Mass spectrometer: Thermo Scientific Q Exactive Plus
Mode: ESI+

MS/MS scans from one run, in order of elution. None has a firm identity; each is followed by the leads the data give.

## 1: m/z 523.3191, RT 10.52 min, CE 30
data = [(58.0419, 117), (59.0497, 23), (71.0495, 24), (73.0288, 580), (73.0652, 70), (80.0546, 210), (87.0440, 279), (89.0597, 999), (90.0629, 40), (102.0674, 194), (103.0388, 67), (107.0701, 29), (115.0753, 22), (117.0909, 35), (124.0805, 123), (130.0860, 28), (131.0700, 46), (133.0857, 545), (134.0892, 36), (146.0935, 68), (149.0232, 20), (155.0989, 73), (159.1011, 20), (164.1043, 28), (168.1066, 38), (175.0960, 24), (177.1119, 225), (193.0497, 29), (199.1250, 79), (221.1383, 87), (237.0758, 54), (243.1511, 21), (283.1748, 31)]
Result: Small ions: 103.0388 C4H7O3+, 89.0597 C4H9O2+, 87.0440 C4H7O2+, 73.0652 C4H9O+, 73.0288 C3H5O2+. Possible markers: 89.0597 (polyethylene glycol unit). Tentative formulas, best first: C29H48O6P+, score 0.09. The spectrum may be mixed.

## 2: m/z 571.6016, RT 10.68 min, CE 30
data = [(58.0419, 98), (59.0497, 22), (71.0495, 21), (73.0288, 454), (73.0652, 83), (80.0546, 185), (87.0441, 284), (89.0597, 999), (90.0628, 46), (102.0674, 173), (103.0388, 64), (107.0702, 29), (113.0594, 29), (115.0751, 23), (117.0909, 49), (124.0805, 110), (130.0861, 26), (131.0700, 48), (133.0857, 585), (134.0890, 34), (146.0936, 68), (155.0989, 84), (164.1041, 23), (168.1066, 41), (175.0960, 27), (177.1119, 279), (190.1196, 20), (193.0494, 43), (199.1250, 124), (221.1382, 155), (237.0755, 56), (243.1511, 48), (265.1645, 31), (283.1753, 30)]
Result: Small ions: 103.0388 C4H7O3+, 89.0597 C4H9O2+, 87.0441 C4H7O2+, 73.0652 C4H9O+, 73.0288 C3H5O2+. Possible markers: 89.0597 (polyethylene glycol unit). The spectrum may be mixed.

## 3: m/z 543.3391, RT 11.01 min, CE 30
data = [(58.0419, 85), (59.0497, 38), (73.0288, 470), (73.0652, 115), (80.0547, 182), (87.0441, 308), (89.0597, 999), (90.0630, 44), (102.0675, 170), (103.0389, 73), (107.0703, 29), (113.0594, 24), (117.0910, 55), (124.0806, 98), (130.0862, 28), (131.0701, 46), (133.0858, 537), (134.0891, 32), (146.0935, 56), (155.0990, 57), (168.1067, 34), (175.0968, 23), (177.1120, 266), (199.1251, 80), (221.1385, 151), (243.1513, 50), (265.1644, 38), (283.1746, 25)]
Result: Small ions: 117.0910 C6H13O2+, 103.0389 C4H7O3+, 89.0597 C4H9O2+, 87.0441 C4H7O2+, 73.0652 C4H9O+, 73.0288 C3H5O2+. Possible markers: 89.0597 (polyethylene glycol unit). The spectrum may be mixed.

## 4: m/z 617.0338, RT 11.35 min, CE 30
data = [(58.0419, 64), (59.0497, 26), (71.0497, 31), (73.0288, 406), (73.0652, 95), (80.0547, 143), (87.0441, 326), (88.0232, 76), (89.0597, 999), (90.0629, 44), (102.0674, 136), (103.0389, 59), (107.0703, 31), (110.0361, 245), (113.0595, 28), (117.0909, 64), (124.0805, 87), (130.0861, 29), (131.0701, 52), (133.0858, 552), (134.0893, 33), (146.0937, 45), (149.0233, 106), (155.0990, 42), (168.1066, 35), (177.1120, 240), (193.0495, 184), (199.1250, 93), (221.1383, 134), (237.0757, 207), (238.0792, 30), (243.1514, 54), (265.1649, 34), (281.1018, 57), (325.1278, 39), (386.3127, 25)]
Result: Small ions: 131.0701 C6H11O3+, 117.0909 C6H13O2+, 103.0389 C4H7O3+, 89.0597 C4H9O2+, 87.0441 C4H7O2+, 73.0652 C4H9O+, 73.0288 C3H5O2+. Possible markers: 89.0597 (polyethylene glycol unit). The spectrum may be mixed.

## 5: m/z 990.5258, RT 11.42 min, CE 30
data = [(81.0700, 73, "C6H9+"), (85.0285, 390, "C4H5O2+"), (95.0854, 245, "C7H11+"), (97.0283, 120, "C5H5O2+"), (107.0854, 84, "C8H11+"), (109.1011, 144, "C8H13+"), (119.0853, 63, "C9H11+"), (121.1010, 99, "C9H13+"), (127.0388, 138, "C6H7O3+"), (133.1009, 78), (135.1165, 74, "C10H15+"), (141.0180, 183, "C6H5O4+"), (145.0494, 225, "C6H9O4+"), (147.1167, 87, "C11H15+"), (149.1324, 132, "C11H17+"), (161.1322, 93, "C12H17+"), (163.0598, 94, "C6H11O5+"), (163.1479, 59, "C12H19+"), (175.1479, 103, "C13H19+"), (177.1636, 105, "C13H21+"), (189.1636, 225, "C14H21+"), (201.1635, 106, "C15H21+"), (203.1793, 255, "C15H23+"), (207.1741, 78, "C14H23O+"), (215.1793, 103, "C16H23+"), (235.1690, 70, "C15H23O2+"), (261.1847, 60, "C17H25O2+"), (321.0811, 73, "C12H17O10+"), (397.3096, 66, "C27H41O2+"), (409.3462, 100, "C29H45O+"), (425.3412, 115, "C29H45O2+"), (437.3409, 440, "C30H45O2+"), (455.3515, 999, "C30H47O3+"), (456.3546, 73), (473.3622, 67, "C30H49O4+"), (613.3728, 123, "C36H53O8+")]
Result: Tentatively CC1(C)CCC2(C(=O)OC3OC(CO)C(O)C(O)C3O)CCC3(C)C(=CCC4C5(C)CCC(OC6OC(C(=O)O)C(O)C(O)C6OC6OC(CO)C(O)C(O)C6O)C(C)(CO)C5CCC43C)C2C1 or a related isomer (C48H76O20, [M+NH4]+). Class: Prenol lipids.
Chance of each structure for C48H76O20 [M+NH4]+: CC1(C)CCC2(C(=O)OC3OC(CO)C(O)C(O)C3O)CCC3(C)C(=CCC4C5(C)CCC(OC6OC(C(=O)O)C(O)C(O)C6OC6OC(CO)C(O)C(O)C6O)C(C)(CO)C5CCC43C)C2C1 (10%) | CC1(C)CCC2(C(=O)OC3OC(CO)C(O)C(O)C3O)CCC3(C)C(=CCC4C5(C)CCC(OC6OC(C(=O)O)C(O)C(OC7OC(CO)C(O)C(O)C7O)C6O)C(C)(CO)C5CCC43C)C2C1 (3%) | none of these (87%)

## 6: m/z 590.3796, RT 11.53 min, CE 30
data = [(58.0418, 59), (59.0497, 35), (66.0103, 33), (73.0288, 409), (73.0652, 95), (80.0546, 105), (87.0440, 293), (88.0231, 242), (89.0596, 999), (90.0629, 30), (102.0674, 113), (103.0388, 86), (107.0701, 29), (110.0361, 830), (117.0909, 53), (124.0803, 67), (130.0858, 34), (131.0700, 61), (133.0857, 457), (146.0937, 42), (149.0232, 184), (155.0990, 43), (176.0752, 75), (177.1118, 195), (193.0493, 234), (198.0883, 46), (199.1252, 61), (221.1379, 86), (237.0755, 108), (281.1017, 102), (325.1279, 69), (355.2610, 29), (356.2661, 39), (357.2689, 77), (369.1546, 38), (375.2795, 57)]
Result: Likely formula C30H50O10 ([M+NH4]+, ion C30H54NO10+). The selected precursor is its M+2 isotope peak. The spectrum may be mixed.

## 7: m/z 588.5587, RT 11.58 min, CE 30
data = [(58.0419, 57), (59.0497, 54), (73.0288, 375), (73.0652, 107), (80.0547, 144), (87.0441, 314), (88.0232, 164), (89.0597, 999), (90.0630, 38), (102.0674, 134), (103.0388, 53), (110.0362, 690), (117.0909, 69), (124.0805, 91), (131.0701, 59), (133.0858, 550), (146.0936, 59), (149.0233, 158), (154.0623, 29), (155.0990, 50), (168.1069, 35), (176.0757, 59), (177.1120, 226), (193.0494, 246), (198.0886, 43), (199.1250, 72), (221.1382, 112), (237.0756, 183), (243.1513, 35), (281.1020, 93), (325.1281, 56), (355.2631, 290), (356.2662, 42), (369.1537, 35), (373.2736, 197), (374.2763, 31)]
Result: Small ions: 131.0701 C6H11O3+, 117.0909 C6H13O2+, 103.0388 C4H7O3+, 89.0597 C4H9O2+, 87.0441 C4H7O2+, 73.0652 C4H9O+, 73.0288 C3H5O2+, 59.0497 C3H7O+. Possible markers: 89.0597 (polyethylene glycol unit). The spectrum may be mixed.

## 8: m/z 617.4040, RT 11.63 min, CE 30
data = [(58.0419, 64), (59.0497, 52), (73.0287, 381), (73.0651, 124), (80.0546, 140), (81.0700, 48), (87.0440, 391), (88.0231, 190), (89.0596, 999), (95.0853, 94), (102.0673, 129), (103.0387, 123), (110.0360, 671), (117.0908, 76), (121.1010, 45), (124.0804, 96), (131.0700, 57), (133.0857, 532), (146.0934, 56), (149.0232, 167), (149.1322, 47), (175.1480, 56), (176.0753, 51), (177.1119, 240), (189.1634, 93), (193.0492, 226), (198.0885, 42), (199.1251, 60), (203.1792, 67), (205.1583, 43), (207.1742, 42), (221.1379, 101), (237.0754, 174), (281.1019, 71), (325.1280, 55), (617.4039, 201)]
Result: Tentative formulas, best first: C36H57O8+, score 0.75. The first would be C36H56O8 as [M+H]+. Under C36H57O8+: fragment formulas: 325.1280 C16H21O7+, 281.1019 C14H17O6+, 237.0754 C12H13O5+, 207.1742 C14H23O+, 205.1583 C14H21O+, 203.1792 C15H23+, 193.0492 C10H9O4+, 189.1634 C14H21+, 175.1480 C13H19+, 149.1322 C11H17+, 149.0232 C8H5O3+, 131.0700 C6H11O3+, 121.1010 C9H13+, 117.0908 C6H13O2+, 103.0387 C4H7O3+, 95.0853 C7H11+, 87.0440 C4H7O2+, 81.0700 C6H9+, 73.0651 C4H9O+, 73.0287 C3H5O2+, 59.0497 C3H7O+. The spectrum may be mixed.

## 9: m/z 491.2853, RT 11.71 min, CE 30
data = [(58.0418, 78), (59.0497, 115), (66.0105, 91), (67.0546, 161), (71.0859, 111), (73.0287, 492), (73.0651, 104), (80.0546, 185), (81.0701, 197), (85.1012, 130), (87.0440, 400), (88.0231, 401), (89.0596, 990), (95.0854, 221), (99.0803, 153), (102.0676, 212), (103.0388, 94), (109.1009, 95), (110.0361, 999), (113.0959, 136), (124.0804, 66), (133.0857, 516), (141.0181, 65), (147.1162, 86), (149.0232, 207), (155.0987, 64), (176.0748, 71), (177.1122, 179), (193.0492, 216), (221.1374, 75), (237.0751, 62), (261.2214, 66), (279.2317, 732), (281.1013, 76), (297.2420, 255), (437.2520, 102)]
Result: Tentative formulas, best first: C24H43O10+, score 0.75. The first would be C24H42O10 as [M+H]+. Under C24H43O10+: main product ions: 437.2520 C24H37O7+, 297.2420 C18H33O3+, 279.2317 C18H31O2+, 261.2214 C18H29O+, 237.0751 C12H13O5+, 221.1374 C10H21O5+, 193.0492 C10H9O4+, 177.1122 C8H17O4+, 149.0232 C8H5O3+, 147.1162 C11H15+, 141.0181 C6H5O4+, 113.0959 C7H13O+, 109.1009 C8H13+, 103.0388 C4H7O3+, 99.0803 C6H11O+, 95.0854 C7H11+, 89.0596 C4H9O2+, 87.0440 C4H7O2+, 85.1012 C6H13+, 81.0701 C6H9+, 73.0651 C4H9O+, 73.0287 C3H5O2+, 71.0859 C5H11+, 67.0546 C5H7+, 59.0497 C3H7O+.

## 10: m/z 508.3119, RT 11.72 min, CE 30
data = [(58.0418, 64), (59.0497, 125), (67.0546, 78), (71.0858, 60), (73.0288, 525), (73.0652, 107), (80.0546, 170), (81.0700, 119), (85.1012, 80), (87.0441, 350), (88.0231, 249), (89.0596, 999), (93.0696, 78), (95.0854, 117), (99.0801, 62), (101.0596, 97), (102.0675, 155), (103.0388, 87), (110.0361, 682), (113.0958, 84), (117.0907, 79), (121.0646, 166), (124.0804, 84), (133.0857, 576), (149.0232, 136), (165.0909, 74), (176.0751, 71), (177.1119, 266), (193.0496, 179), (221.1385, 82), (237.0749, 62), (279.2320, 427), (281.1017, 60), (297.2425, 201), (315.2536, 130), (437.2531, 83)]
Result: Tentative formulas, best first: C24H46NO10+, score 0.59. The first would be C24H42O10 as [M+NH4]+. Under C24H46NO10+: assigned ions: 437.2531 C24H37O7+, 315.2536 C18H35O4+, 297.2425 C18H33O3+, 279.2320 C18H31O2+, 237.0749 C12H13O5+, 221.1385 C10H21O5+, 193.0496 C10H9O4+, 177.1119 C8H17O4+, 165.0909 C10H13O2+, 149.0232 C8H5O3+, 121.0646 C8H9O+, 117.0907 C6H13O2+, 113.0958 C7H13O+, 103.0388 C4H7O3+, 101.0596 C5H9O2+, 99.0801 C6H11O+, 95.0854 C7H11+, 93.0696 C7H9+, 89.0596 C4H9O2+, 87.0441 C4H7O2+, 85.1012 C6H13+, 81.0700 C6H9+, 73.0652 C4H9O+, 73.0288 C3H5O2+, 71.0858 C5H11+, 67.0546 C5H7+, 59.0497 C3H7O+.

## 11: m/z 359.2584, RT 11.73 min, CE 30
data = [(88.8820, 76), (89.0595, 85), (95.0856, 87, "C7H11+"), (110.0363, 83), (121.0644, 166, "C8H9O+"), (130.0449, 64), (133.0861, 83), (138.1069, 72), (159.1157, 92), (171.1166, 146, "C13H15+ (C10H20O3 lost)"), (185.1316, 71, "C14H17+ (C9H18O3 lost)"), (205.7762, 78), (213.1641, 93, "C16H21+ (C7H14O3 lost)"), (279.2098, 86, "C21H27+ (C2H8O3 lost)"), (323.0491, 72), (341.2471, 999, "C23H33O2+ (H2O lost)"), (359.2578, 310, "precursor")]
Result: Ion formula C23H35O3+; adduct and structure open. Class: Steroids and steroid derivatives. A better scan would help confirm this.

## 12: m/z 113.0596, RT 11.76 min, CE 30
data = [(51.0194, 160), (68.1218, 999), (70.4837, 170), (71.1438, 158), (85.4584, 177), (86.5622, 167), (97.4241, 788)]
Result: Ion formula C6H9O2+; adduct and structure open. May be an in-source fragment. Much of the strong signal is not assigned to this ion. The spectrum may be mixed.

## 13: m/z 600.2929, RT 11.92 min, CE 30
data = [(58.0419, 70), (59.0497, 68, "C3H7O+"), (73.0288, 444, "C3H5O2+"), (73.0652, 103, "C4H9O+"), (80.0546, 162), (87.0441, 354, "C4H7O2+"), (88.0231, 109), (89.0597, 999), (90.0629, 46), (102.0674, 137), (103.0388, 141, "C4H7O3+"), (107.0701, 45, "C4H11O3+"), (110.0361, 351, "C6H6O2+•"), (117.0908, 60, "C6H13O2+"), (124.0805, 90), (131.0701, 53, "C6H11O3+"), (133.0857, 522), (134.0889, 31), (146.0935, 57), (149.0232, 202, "C8H5O3+"), (155.0988, 41), (162.0310, 138, "C9H6O3+•"), (168.1066, 35), (177.1119, 208), (184.0441, 333, "C4H10NO7+"), (193.0493, 302, "C10H9O4+"), (194.0529, 31), (199.1249, 51), (206.0573, 710, "C11H10O4+•"), (221.1384, 79), (237.0756, 99, "C12H13O5+"), (281.1016, 49, "C14H17O6+"), (299.1388, 70, "C17H19N2O3+"), (385.0914, 121, "C20H17O8+"), (429.1178, 76, "C22H21O9+ (C9H21N3 lost)"), (473.1452, 45)]
Result: Best ion formula, uncertain: C31H42N3O9+. This spectrum alone may not be enough to confirm it. The spectrum may be mixed.

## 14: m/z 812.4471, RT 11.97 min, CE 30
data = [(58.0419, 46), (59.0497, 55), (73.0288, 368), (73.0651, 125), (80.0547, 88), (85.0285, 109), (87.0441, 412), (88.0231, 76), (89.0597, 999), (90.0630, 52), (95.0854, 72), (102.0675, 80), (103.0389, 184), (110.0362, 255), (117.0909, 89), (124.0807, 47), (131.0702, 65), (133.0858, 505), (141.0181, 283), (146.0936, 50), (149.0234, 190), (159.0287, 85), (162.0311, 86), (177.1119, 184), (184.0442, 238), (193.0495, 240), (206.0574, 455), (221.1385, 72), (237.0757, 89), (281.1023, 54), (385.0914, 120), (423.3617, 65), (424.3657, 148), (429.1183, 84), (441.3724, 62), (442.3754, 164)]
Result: Tentatively CC1(C)CC(O)C2(C)CCC3(C)C(=CCC4C5(C)CCC(OC6OC(C(=O)O)C(O)C(O)C6OC6OC(C(=O)O)C(O)C(O)C6O)C(C)(CO)C5CCC43C)C2C1 or a related isomer (C42H66O15, [M+H]+). The selected precursor is its M+1 isotope peak.

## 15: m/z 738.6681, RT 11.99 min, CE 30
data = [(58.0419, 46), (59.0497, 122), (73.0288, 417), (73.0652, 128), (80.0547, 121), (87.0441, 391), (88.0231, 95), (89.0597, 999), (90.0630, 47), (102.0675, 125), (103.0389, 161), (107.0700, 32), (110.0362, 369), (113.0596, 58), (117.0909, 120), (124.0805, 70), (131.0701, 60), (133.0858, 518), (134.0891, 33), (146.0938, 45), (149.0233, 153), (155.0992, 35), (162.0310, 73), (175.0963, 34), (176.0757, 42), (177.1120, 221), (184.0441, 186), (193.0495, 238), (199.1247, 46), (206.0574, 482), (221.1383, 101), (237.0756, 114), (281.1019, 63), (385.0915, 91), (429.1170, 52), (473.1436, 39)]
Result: Small ions: 131.0701 C6H11O3+, 117.0909 C6H13O2+, 113.0596 C6H9O2+, 103.0389 C4H7O3+, 89.0597 C4H9O2+, 87.0441 C4H7O2+, 73.0652 C4H9O+, 73.0288 C3H5O2+, 59.0497 C3H7O+. Possible markers: 89.0597 (polyethylene glycol unit). The spectrum may be mixed.

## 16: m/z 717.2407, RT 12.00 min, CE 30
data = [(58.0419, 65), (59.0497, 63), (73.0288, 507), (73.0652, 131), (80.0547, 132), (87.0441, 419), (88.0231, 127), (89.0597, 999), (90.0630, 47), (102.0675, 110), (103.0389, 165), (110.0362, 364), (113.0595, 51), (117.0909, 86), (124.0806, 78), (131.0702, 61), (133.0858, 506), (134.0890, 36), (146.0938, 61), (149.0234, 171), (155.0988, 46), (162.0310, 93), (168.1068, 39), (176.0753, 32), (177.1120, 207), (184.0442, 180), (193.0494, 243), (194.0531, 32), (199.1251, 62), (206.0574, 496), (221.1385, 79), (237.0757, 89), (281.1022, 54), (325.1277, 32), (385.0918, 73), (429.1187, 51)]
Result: Small ions: 131.0702 C6H11O3+, 117.0909 C6H13O2+, 113.0595 C6H9O2+, 103.0389 C4H7O3+, 89.0597 C4H9O2+, 87.0441 C4H7O2+, 73.0652 C4H9O+, 73.0288 C3H5O2+, 59.0497 C3H7O+. Possible markers: 89.0597 (polyethylene glycol unit). Tentative formulas, best first: C35H41O16+, score 0.31.
